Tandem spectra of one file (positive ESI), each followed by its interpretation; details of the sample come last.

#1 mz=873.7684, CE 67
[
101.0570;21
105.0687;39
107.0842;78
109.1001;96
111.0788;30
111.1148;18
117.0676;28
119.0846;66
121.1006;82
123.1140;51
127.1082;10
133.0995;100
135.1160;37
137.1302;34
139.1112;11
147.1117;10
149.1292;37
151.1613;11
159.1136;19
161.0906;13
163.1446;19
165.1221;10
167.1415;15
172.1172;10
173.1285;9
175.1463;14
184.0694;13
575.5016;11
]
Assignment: Tentative composition C55H102NO6+. Elutes at 1049 s.

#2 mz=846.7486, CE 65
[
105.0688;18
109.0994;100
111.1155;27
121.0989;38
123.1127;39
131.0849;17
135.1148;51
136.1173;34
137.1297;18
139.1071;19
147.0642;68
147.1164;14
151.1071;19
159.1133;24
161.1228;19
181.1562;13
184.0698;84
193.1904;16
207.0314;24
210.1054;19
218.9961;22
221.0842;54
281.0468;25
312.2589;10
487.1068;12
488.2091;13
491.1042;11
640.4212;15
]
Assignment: Fragments with one fitting formula: 147.0642 C6H11O4+, 111.1155 C8H15+, 105.0688 C8H9+. Elutes at 1049 s.

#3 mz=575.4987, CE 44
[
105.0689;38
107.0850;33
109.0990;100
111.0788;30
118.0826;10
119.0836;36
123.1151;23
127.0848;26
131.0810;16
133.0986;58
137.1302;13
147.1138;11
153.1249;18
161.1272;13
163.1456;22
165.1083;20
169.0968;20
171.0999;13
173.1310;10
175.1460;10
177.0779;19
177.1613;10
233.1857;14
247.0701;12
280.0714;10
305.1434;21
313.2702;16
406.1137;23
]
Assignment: Fragments with one fitting formula: 173.1310 C13H17+, 171.0999 C9H15O3+, 161.1272 C7H17N2O2+, 107.0850 C8H11+, 105.0689 C8H9+. Elutes at 1053 s.

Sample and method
Organism or sample type: Homo sapiens
Instrument: Agilent 6550 QTOF
Sample: material: follicular fluid; method: HILIC positive mode; fertility status: Control; sample source: Follicular fluid
Project: Dysregulated Follicular Fluid Metabolism in Women with Unexplained Infertility
Accession: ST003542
